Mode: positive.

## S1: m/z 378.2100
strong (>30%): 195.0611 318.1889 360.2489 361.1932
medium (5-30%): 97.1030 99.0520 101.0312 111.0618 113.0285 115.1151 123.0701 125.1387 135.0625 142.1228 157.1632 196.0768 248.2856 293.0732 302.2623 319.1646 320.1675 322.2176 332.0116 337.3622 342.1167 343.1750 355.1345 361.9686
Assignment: Precursor loses H2O + NH3 to 343.1750, C2H4O2 to 318.1889. Formula: undetermined. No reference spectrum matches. RT 433 s.

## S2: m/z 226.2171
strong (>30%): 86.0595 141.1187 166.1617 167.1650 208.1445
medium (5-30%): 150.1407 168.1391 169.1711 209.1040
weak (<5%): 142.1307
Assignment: Best ion formula, uncertain: C14H28NO+. Much of the strong signal is not assigned to this ion. RT 1256 s.

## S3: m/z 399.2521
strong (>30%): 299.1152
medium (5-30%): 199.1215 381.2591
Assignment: Ion formula C18H40O7P+; adduct and structure open. This scan alone may not settle the call. Much of the strong signal is not assigned to this ion. RT 360 s.

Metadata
Acquired on: LTQ Velos ETD
Run type: blank
Method: lipidomics LC-MS/MS positive mode
Title: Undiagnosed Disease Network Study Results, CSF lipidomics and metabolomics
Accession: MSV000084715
